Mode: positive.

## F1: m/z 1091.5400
Large, >40%: 1091.540 [C54H84NaO21+ precursor]. Medium, 10-40%: 507.133. Small, <10%: 982.475	981.476	964.457	963.478	724.316	702.928	509.143	508.138	507.068	491.244	489.124	482.726	445.135 [C19H25O12+]	424.363	423.365 [C30H47O+]	416.108	405.357 [C23H49O5+]	331.104 [C14H19O9+]	229.195 [C17H25+]	217.193	175.150	147.065 [C6H11O4+]	145.050 [C6H9O4+]	129.055 [C6H9O3+]	127.040 [C6H7O3+]	85.028 [C4H5O2+].
Result: Likely Soyasaponin bg, CC1=C(O)C(=O)CC(OC2CC(C)(C)CC3C4=CCC5C6(C)CCC(OC7OC(C(=O)O)C(O)C(O)C7OC7OC(CO)C(O)C(O)C7OC7OC(C)C(O)C(O)C7O)C(C)(CO)C6CCC5(C)C4(C)CCC23C)O1 or a close isomer (C54H84O21, [M+Na]+). Class: Prenol lipids. Elutes at 5.7 min.
Ranked candidates for C54H84O21 [M+Na]+: Soyasaponin bg, CC1=C(O)C(=O)CC(OC2CC(C)(C)CC3C4=CCC5C6(C)CCC(OC7OC(C(=O)O)C(O)C(O)C7OC7OC(CO)C(O)C(O)C7OC7OC(C)C(O)C(O)C7O)C(C)(CO)C6CCC5(C)C4(C)CCC23C)O1, p=79%; something else, p=21%

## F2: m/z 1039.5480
Large, >40%: 423.363 [C30H47O+]. Medium, 10-40%: 567.405	424.367	405.352 [C30H45+]	145.050 [C6H9O4+]. Small, <10%: 600.399	599.395 [C36H55O7+]	582.388	581.384 [C36H53O6+]	568.407	441.373 [C30H49O2+]	425.371	406.356	365.322 [C27H41+]	217.196 [C16H25+]	215.181	205.159	203.179 [C15H23+]	201.164 [C15H21+]	191.180	189.164 [C14H21+]	177.164	163.149	159.030	147.066 [C6H11O4+]	141.019 [C6H5O4+]	129.055	127.039 [C6H7O3+].
Result: Likely 3-Rha(1-2)Ara(1-2)GluA-22-DDMP Soyasaponenol B (NMR), CC1=C(O)C(=O)CC(OC2CC(C)(C)CC3C4=CCC5C6(C)CCC(OC7OC(C(=O)O)C(O)C(O)C7OC7OCC(O)C(O)C7OC7OC(C)C(O)C(O)C7O)C(C)(CO)C6CCC5(C)C4(C)CCC23C)O1 or a close isomer (C53H82O20, [M+H]+). Class: Organooxygen compounds. Elutes at 5.8 min.
Ranked candidates for C53H82O20 [M+H]+: 3-Rha(1-2)Ara(1-2)GluA-22-DDMP Soyasaponenol B (NMR), CC1=C(O)C(=O)CC(OC2CC(C)(C)CC3C4=CCC5C6(C)CCC(OC7OC(C(=O)O)C(O)C(O)C7OC7OCC(O)C(O)C7OC7OC(C)C(O)C(O)C7O)C(C)(CO)C6CCC5(C)C4(C)CCC23C)O1, p=80%; something else, p=20%

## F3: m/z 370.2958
Large, >40%: 85.029 [C4H5O2+]. Medium, 10-40%: 370.296 [C21H40NO4+ precursor]	313.237 [C18H33O4+ (C3H7N lost)]	268.262. Small, <10%: 311.232	209.188	144.105	123.116 [C9H15+]	109.101 [C8H13+]	86.032.
Result: Tentatively the lipid CAR 14:1 (C21H40NO4, [M]+). Elutes at 6.0 min.

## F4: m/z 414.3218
Large, >40%: 414.323 [C23H44NO5+ precursor]	95.086 [C7H11+]. Medium, 10-40%: 211.206 [C14H27O+]	193.197	144.103 [C7H14NO2+]	137.133 [C10H17+]	123.117 [C9H15+]	109.102 [C8H13+]	97.101 [C7H13+]	85.029 [C4H5O2+]	81.070 [C6H9+]. Small, <10%: 412.312	355.249 [C20H35O5+ (C3H9N lost)]	212.210	194.200	159.117 [C12H15+]	151.146	145.050 [C6H9O4+]	139.111	138.134	126.020	119.086 [C9H11+]	111.116	98.103	96.089	83.087 [C6H11+]	69.071 [C5H9+]	67.055 [C5H7+].
Result: Tentatively the lipid CAR 16:1;O (C23H43NO5, [M+H]+). Elutes at 6.0 min.

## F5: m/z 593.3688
Large, >40%: 399.327 [C27H43O2+ (C6H10O7 lost)]	381.316 [C27H41O+]. Medium, 10-40%: 417.338 [C27H45O3+ (C6H8O6 lost)]	400.329	382.320	363.305 [C27H39+]	269.191 [C19H25O+]	255.175 [C18H23O+]	227.145 [C16H19O+]	215.143 [C15H19O+]	175.112 [C12H15O+]	159.117 [C12H15+]. Small, <10%: 418.340	257.227 [C19H29+]	241.160 [C17H21O+]	229.161	213.128 [C15H17O+]	185.134	173.096 [C12H13O+]	161.095	147.118 [C11H15+]	147.081 [C10H11O+]	145.099	133.103	123.080 [C8H11O+]	121.065 [C8H9O+]	109.102 [C8H13+]	107.086 [C8H11+].
Result: Likely formula C33H52O9 ([M+H]+, ion C33H53O9+). Elutes at 6.1 min.

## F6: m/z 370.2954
Large, >40%: 85.029 [C4H5O2+]. Medium, 10-40%: 370.296 [C21H40NO4+ precursor]	144.102 [C7H14NO2+]. Small, <10%: 313.233	312.225	311.218	237.116	213.171	99.045 [C5H7O2+]	95.086	86.033.
Result: Tentatively the lipid CAR 14:1 (C21H40NO4, [M]+). Elutes at 6.1 min.

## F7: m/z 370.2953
Large, >40%: 85.028 [C4H5O2+]. Medium, 10-40%: 370.296 [C21H40NO4+ precursor]	313.238 [C18H33O4+ (C3H7N lost)]	211.204. Small, <10%: 311.223 [C18H31O4+ (C3H9N lost)]	229.216 [C14H29O2+ (C7H11NO2 lost)]	227.203	209.194	144.100	109.101 [C8H13+]	97.066	86.033	69.070.
Result: Tentatively the lipid CAR 14:1 (C21H40NO4, [M]+). Elutes at 6.1 min.

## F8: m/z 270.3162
Large, >40%: 270.316 [C18H40N+ precursor]	158.190 [C10H24N+ (C8H16 lost)]. Small, <10%: 159.195	156.175 [C10H22N+ (C8H18 lost)].
Result: Likely Dimethyldioctylammonium, CCCCCCCC[N+](C)(C)CCCCCCCC (C18H40N, [M]+). Class: Organonitrogen compounds. Elutes at 6.2 min.
Ranked candidates for C18H40N [M]+: Dimethyldioctylammonium, CCCCCCCC[N+](C)(C)CCCCCCCC, p=83%; something else, p=17%

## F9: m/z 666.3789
Large, >40%: 349.085	323.107	282.280 [C18H36NO+]	191.085	174.059 [C7H12NO2S+]	122.061 [C7H8NO+]. Medium, 10-40%: 622.385	604.379 [C33H54N3O5S+ (CH2O3 lost)]	386.306 [C25H40NO2+]	324.109	283.280	275.067 [C13H11N2O5+]	235.074	217.063	189.069 [C7H13N2O2S+]	128.054 [C6H10NS+]. Small, <10%: 432.309	414.303	387.311	350.088	295.111	229.063	192.087	190.073	175.062	163.086 [C9H11N2O+]	160.045	151.038.
Result: Best ion formula, uncertain: C34H56N3O8S+. Elutes at 6.3 min.

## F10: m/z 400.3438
Large, >40%: 400.343 [C23H46NO4+ precursor]	85.028 [C4H5O2+]. Medium, 10-40%: 341.268 [C20H37O4+ (C3H9N lost)]. Small, <10%: 380.307	342.267	221.224	157.048	123.039	115.962.
Result: Composition C23H46NO4+; not identified further. Class: Fatty Acyls. A better scan would help confirm this. Elutes at 6.7 min.

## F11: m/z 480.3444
Large, >40%: 480.345 [C24H51NO6P+ precursor]	308.296 [C20H38NO+ (C4H13O5P lost)]	184.074 [C5H15NO4P+]	104.108 [C5H14NO+]. Medium, 10-40%: 309.297	240.102	181.027 [C5H10O5P+]	166.063 [C5H13NO3P+]	125.001 [C2H6O4P+]	86.097 [C5H12N+]. Small, <10%: 420.215	310.306	309.267	191.067	165.090	121.102 [C9H13+].
Result: Likely formula C24H50NO6P ([M+H]+, ion C24H51NO6P+). Elutes at 6.8 min.

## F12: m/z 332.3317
Large, >40%: 332.331 [C23H42N+ precursor]	240.268 [C16H34N+ (C7H8 lost)]	91.056. Medium, 10-40%: 241.274. Small, <10%: 92.058.
Result: Likely Benzyl-dimethyl-tetradecylammonium, CCCCCCCCCCCCCC[N+](C)(C)Cc1ccccc1 or a close isomer (C23H42N, [M]+). A better scan would help confirm this. Elutes at 7.1 min.
Ranked candidates for C23H42N [M]+: Benzyl-dimethyl-tetradecylammonium, CCCCCCCCCCCCCC[N+](C)(C)Cc1ccccc1, p=90%; something else, p=10%

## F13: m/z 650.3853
Large, >40%: 349.085	323.107	191.086 [C15H11+]	174.059 [C7H12NO2S+]	122.061 [C7H8NO+]. Medium, 10-40%: 606.388	389.326	388.320	350.091	275.067 [C13H11N2O5+]	235.076	217.063	189.069 [C7H13N2O2S+]	128.053 [C6H10NS+]. Small, <10%: 325.109	324.110	305.098	303.079 [C15H15N2O3S+]	284.294	276.071	229.063	218.046 [C11H8NO4+]	176.062	160.043 [C6H10NO2S+].
Result: Best ion formula, uncertain: C34H56N3O7S+. Elutes at 7.9 min.

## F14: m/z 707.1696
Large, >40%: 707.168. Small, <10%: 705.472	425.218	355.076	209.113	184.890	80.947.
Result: Reads as siloxane background ion. A better scan would help confirm this. Elutes at 9.6 min.

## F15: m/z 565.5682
Large, >40%: 310.310 [C20H40NO+]	282.281 [C18H36NO+]. Medium, 10-40%: 563.377	327.339 [C20H43N2O+]	311.312	309.328 [C20H41N2+]	299.306 [C18H39N2O+]	283.285	281.296 [C18H37N2+]. Small, <10%: 562.409	337.128	300.310	284.812	265.109	242.850	209.080	184.884	181.084	162.912	158.966	123.041.
Result: Best ion formula, uncertain: C36H73N2O2+. This spectrum alone may not be enough to confirm it. Elutes at 9.9 min.
Ranked candidates for C36H72N2O2 [M+H]+: N-[2-(hexadecanoylamino)ethyl]octadecanamide, CCCCCCCCCCCCCCCCCC(=O)NCCNC(=O)CCCCCCCCCCCCCCC, p=11%; CCCCCCCCCCCCCCCC(=O)NCCN(CC)C(=O)CCCCCCCCCCCCCCC (in silico), p=5%; something else, p=84%

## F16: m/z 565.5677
Large, >40%: 310.311 [C20H40NO+]	282.280 [C18H36NO+]. Medium, 10-40%: 565.564 [C36H73N2O2+ precursor]	327.334	311.314	309.328 [C20H41N2+]	299.303	283.283	281.299	184.888. Small, <10%: 563.369	328.338	312.314	284.284	247.976	237.108	215.061	191.031	181.083	123.041.
Result: Best ion formula, uncertain: C36H73N2O2+. This spectrum alone may not be enough to confirm it. Elutes at 9.9 min.
Ranked candidates for C36H72N2O2 [M+H]+: N-[2-(hexadecanoylamino)ethyl]octadecanamide, CCCCCCCCCCCCCCCCCC(=O)NCCNC(=O)CCCCCCCCCCCCCCC, p=11%; CCCCCCCCCCCCCCCC(=O)NCCN(CC)C(=O)CCCCCCCCCCCCCCC (in silico), p=5%; something else, p=84%

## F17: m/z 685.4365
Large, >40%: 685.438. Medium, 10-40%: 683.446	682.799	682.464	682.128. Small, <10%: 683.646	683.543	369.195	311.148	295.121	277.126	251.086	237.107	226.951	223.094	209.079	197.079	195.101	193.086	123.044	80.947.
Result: Best ion formula, uncertain: C42H63NaO4P+. This ion alone may not settle the call. Elutes at 11.1 min.

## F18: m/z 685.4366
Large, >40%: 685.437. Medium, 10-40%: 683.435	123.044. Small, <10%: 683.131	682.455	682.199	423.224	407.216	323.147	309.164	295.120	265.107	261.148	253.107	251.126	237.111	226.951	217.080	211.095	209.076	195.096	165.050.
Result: Best ion formula, uncertain: C42H63NaO4P+. This ion alone may not settle the call. Elutes at 11.3 min.

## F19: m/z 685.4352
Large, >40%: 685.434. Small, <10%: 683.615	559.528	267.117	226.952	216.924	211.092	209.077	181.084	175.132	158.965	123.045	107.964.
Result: Best ion formula, uncertain: C42H63NaO4P+. A better scan would help confirm this. Elutes at 11.5 min.

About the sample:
Source: Acinonyx jubatus
Mass spectrometer: maXis
Material: feces
Health: healthy
Treatment: original diet (Special Beef)
Method: C18 positive ESI maXis
Title: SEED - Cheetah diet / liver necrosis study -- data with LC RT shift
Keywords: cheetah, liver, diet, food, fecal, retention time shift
